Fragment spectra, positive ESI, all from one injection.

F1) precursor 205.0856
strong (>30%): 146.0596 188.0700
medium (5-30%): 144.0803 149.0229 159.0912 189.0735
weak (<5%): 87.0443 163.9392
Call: The ion is C12H13O3+. A better scan would help confirm this. Much of the strong signal is not assigned to this ion. Observed at 3.2 min.

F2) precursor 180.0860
strong (>30%): 89.0600 [C4H9O2+ (loss of C2H5NO3)] 105.0334 107.0702 [C4H11O3+ (loss of C2H3NO2)]
medium (5-30%): 55.0549 [C4H7+ (loss of C2H7NO5)] 57.0705 [C4H9+ (loss of C2H5NO5)] 69.0339 [C4H5O+ (loss of C2H9NO4)] 81.0702 83.0858 85.0287 [C4H5O2+ (loss of C2H9NO3)] 101.0964 111.9683 127.0387 [C6H7O3+ (loss of 2 H2O + NH3)] 163.0755 163.1322
Call: Ion C6H14NO5+, likely [M+NH4]+ of C6H10O5; structure open. Observed at 2.6 min.
Possible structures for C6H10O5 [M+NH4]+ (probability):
- 1,6-anhydro-b-glucose, OC1C2COC(O2)C(O)C1O: 0.30
- 3,6-anhydro-galactose, OC1OC2COC(C1O)C2O: 0.09
- conduritol b epoxide, OC1C(O)C(O)C2OC2C1O: 0.05
- not listed: 0.56

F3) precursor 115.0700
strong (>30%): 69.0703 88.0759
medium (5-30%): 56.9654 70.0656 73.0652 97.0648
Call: Unknown. Observed at 4.3 min.

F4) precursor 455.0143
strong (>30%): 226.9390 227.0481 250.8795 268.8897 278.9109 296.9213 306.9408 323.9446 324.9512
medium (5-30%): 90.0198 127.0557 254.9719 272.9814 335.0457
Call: Likely inorganic or metal-containing ion. Observed at 2.5 min.

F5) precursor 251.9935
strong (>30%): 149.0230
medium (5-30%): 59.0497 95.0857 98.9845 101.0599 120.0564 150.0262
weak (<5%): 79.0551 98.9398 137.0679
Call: Not annotated. Observed at 3.0 min.

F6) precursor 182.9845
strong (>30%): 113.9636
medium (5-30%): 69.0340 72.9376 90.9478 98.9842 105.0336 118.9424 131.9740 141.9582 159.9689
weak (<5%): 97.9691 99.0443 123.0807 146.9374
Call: Likely inorganic or metal-containing ion. Observed at 4.0 min.

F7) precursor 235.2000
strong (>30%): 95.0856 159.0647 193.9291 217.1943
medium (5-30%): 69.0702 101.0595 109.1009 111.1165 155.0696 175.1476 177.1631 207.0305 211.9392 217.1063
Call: No confident match or formula. Observed at 2.7 min.

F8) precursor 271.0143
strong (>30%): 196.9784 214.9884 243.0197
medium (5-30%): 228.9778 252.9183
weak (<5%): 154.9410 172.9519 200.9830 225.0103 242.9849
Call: Formula candidates: C15H8ClO3+ 0.12. Mass differences fit CO to 243.0197. Observed at 2.7 min.

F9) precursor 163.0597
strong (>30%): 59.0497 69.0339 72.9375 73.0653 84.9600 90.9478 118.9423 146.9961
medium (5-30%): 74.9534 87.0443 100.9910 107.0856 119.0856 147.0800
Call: Ion formula probably C6H11O5+. Much of the strong signal is not assigned to this ion. Observed at 4.2 min.

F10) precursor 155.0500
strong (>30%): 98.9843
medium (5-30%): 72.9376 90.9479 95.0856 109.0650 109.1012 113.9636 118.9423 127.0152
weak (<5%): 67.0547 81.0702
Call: No confident match or formula. Observed at 3.4 min.

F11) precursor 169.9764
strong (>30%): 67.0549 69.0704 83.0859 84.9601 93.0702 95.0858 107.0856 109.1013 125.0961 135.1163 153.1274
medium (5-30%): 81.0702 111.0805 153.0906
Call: No annotation. Observed at 4.2 min.

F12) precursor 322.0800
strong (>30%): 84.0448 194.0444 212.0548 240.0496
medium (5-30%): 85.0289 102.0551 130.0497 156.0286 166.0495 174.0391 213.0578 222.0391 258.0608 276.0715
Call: Low-mass fragments fit 130.0497 C5H8NO3+, 102.0551 C4H8NO2+, 85.0289 C4H5O2+, 84.0448 C4H6NO+. Observed at 2.2 min.

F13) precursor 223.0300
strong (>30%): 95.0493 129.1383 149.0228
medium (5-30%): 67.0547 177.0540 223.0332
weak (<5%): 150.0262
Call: No annotation. Observed at 2.6 min.

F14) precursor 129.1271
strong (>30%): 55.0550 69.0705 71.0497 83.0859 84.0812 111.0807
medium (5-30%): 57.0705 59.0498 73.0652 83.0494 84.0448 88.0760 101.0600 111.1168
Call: Mass differences fit H2O to 111.1168, C2H6O to 83.0859, C4H8 to 73.0652. Low-mass fragments fit 111.1168 C8H15+, 84.0812 C5H10N+, 83.0859 C6H11+, 73.0652 C4H9O+, 71.0497 C4H7O+, 69.0705 C5H9+, 59.0498 C3H7O+, 57.0705 C4H9+. Observed at 4.6 min.

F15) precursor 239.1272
strong (>30%): 59.0498 [C3H7O+ (loss of C10H12O3)] 105.0336 [C7H5O+ (loss of C6H14O3)] 163.0748 [C10H11O2+ (loss of C3H8O2)] 170.9135 193.9294 211.9401
medium (5-30%): 89.0601 [C4H9O2+ (loss of C9H10O2)] 91.0542 [C7H7+ (loss of C6H12O4)] 103.0755 [C5H11O2+ (loss of C8H8O2)] 133.0856 [C6H13O3+ (loss of C7H6O)] 171.9218 188.9241 197.9259 215.9364
Call: Ion C13H19O4+, likely [M+H]+ of C13H18O4; structure open. A better scan would help confirm this. Observed at 2.3 min.
Possible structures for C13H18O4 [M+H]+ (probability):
- 1-(2-hydroxypropoxy)propan-2-yl benzoate, CC(O)COCC(C)OC(=O)c1ccccc1: 0.08
- 2-(2-hydroxypropoxy)propyl benzoate, CC(O)COC(C)COC(=O)c1ccccc1: 0.03
- not listed: 0.89

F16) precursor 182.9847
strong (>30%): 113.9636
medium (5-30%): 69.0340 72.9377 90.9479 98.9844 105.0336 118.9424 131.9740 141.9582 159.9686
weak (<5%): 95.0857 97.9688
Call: Likely inorganic or metal-containing ion. Observed at 5.9 min.

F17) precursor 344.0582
strong (>30%): 98.9842 245.0167 [C8H7NO8+•]
medium (5-30%): 61.0048 85.0286 [C4H5O2+] 100.9646 127.0154 [C7H4NaO+] 152.0316 [C5H7NNaO3+ (loss of C6H8O7)] 163.0746 [C10H11O2+ (loss of CH4NNaO8)] 173.0212 [C8H6NaO3+ (loss of C3H9NO7)] 214.9880 215.0157 [C6H8NaO7+ (loss of C5H7NO3)] 297.1700 321.8742
Call: Ion C11H15NNaO10+, likely [M+Na]+ of C11H15NO10; structure open. Class: Carboxylic acids and derivatives. Observed at 2.5 min.
Possible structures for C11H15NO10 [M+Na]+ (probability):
- NC(CCC(=O)OC(CC(=O)O)(CC(=O)O)C(=O)O)C(=O)O: 0.07
- NC(CCC(=O)OC(C(=O)O)C(CC(=O)O)C(=O)O)C(=O)O: 0.03
- O=C(O)CCC(NC(=O)C(O)(CC(=O)O)CC(=O)O)C(=O)O: 0.03
- O=C(O)CCC(NC(=O)CC(O)(CC(=O)O)C(=O)O)C(=O)O: 0.03
- not listed: 0.84

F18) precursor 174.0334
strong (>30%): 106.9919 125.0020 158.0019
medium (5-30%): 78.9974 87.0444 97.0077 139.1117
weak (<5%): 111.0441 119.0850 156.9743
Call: Low-mass fragments fit 87.0444 C4H7O2+. Observed at 5.5 min.

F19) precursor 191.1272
strong (>30%): 59.0498 [C3H7O+ (loss of C6H12O3)] 73.0653 [C4H9O+ (loss of C5H10O3)] 101.0598 [C5H9O2+ (loss of C4H10O2)] 119.0492 154.9317
medium (5-30%): 131.0852 145.1010 149.0225 154.9418 163.0270 172.9410 172.9540 173.0958 174.0547
Call: Ion C9H19O4+, likely [M+H]+ of C9H18O4; structure open. Observed at 3.6 min.

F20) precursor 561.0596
strong (>30%): 97.0286 [C5H5O2+] 137.0454 [C5H5N4O+]
medium (5-30%): 136.0617
weak (<5%): 292.1480
Call: Ion formula probably C15H23N4O15P2+. Class: Purine nucleotides. Observed at 4.6 min.

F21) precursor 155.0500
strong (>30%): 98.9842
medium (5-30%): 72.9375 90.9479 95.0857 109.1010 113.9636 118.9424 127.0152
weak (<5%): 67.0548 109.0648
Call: Not annotated. Observed at 3.8 min.

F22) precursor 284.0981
strong (>30%): 152.0562 [C5H6N5O+ (loss of C5H8O4)]
medium (5-30%): 98.9845 125.0000 203.0551 256.9392
weak (<5%): 97.0286 [C5H5O2+ (loss of C5H9N5O3)] 160.9760
Call: Ion C10H14N5O5+, likely [M+H]+ of C10H13N5O5; structure open. Observed at 2.2 min.
Possible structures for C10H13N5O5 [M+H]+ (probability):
- Crotonoside, Nc1nc(O)nc2c1ncn2C1OC(CO)C(O)C1O: 0.16
- Guanosine, Nc1nc2c(ncn2C2OC(CO)C(O)C2O)c(=O)[nH]1: 0.11
- not listed: 0.73

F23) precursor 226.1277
strong (>30%): 85.0287 [C4H5O2+ (loss of C4H15NO4)] 127.0389 [C6H7O3+ (loss of C2H13NO3)] 145.0491 [C6H9O4+ (loss of C2H11NO2)]
medium (5-30%): 61.0291 [C2H5O2+ (loss of C6H15NO4)] 69.0340 [C4H5O+ (loss of C4H15NO5)] 87.0443 [C4H7O2+ (loss of C4H13NO4)] 91.0392 [C3H7O3+ (loss of C5H13NO3)] 97.0285 [C5H5O2+ (loss of C3H15NO4)] 109.0284 [C6H5O2+ (loss of C2H15NO4)] 130.1420
weak (<5%): 73.0286 [C3H5O2+ (loss of C5H15NO4)] 81.0702 [C6H9+ (loss of C2H11NO6)] 153.1273 184.9702
Call: [M+NH4]+ of C8H16O6; a weak lead is Eleutheroside C, CCOC1OC(CO)C(O)C(O)C1O or something close to it. Observed at 2.3 min.
Possible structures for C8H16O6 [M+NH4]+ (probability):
- Eleutheroside C, CCOC1OC(CO)C(O)C(O)C1O: 0.61
- 5-ethoxy-2-(hydroxymethyl)oxane-3,4,5-triol, CCOC1(O)COC(CO)C(O)C1O: 0.05
- not listed: 0.34

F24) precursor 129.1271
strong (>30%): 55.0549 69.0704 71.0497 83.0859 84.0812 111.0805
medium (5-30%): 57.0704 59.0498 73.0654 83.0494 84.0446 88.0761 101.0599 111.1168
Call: Mass differences fit H2O to 111.1168, C2H6O to 83.0859, C4H8 to 73.0654. Low-mass fragments fit 111.1168 C8H15+, 84.0812 C5H10N+, 83.0859 C6H11+, 73.0654 C4H9O+, 71.0497 C4H7O+, 69.0704 C5H9+, 59.0498 C3H7O+, 57.0704 C4H9+, 55.0549 C4H7+. Observed at 5.4 min.

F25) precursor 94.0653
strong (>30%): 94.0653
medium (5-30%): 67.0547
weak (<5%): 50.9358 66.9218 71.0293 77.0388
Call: Formula candidates: C6H8N+ 0.66. If right, neutral C6H7N, [M+H]+. Assuming C6H8N+: assigned ions: 77.0388 C6H5+, 67.0547 C5H7+. Mass differences fit NH3 to 77.0388, HCN to 67.0547. Observed at 5.1 min.

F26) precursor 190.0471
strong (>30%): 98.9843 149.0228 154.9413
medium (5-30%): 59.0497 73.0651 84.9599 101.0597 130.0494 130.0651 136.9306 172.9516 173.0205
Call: Ion formula probably C3H13NO6P+. Much of the strong signal is not assigned to this ion. Observed at 2.2 min.

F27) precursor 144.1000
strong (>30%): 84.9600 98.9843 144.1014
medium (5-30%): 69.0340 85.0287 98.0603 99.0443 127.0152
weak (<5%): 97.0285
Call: Ion formula probably C7H14NO2+. Much of the strong signal is not assigned to this ion. Observed at 2.5 min.

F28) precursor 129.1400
strong (>30%): 69.0704 [C5H9+ (loss of C2H8N2)] 84.0448 84.0812 [C5H10N+ (loss of C2H7N)] 129.1384 [precursor]
medium (5-30%): 55.0549 [C4H7+ (loss of C3H10N2)] 68.9977 71.0497 72.0813 [C4H10N+ (loss of C3H7N)] 73.0654 83.0495 83.0859 [C6H11+ (loss of CH6N2)] 88.0759 100.9887 111.0805
Call: Ion C7H17N2+, likely [M+H]+ of C7H16N2; structure open. Observed at 2.4 min.

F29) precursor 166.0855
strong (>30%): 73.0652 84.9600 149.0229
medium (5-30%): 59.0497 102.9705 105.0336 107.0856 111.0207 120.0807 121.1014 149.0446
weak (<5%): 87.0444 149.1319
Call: [M+H]+ of C9H11NO2, probably Phenylalanine, NC(Cc1ccccc1)C(=O)O. Much of the strong signal is not assigned to this ion. Observed at 3.2 min.

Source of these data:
Listed for the study as a whole: Bacteria, Fungi
Acquired on: Q Exactive Plus
Preparation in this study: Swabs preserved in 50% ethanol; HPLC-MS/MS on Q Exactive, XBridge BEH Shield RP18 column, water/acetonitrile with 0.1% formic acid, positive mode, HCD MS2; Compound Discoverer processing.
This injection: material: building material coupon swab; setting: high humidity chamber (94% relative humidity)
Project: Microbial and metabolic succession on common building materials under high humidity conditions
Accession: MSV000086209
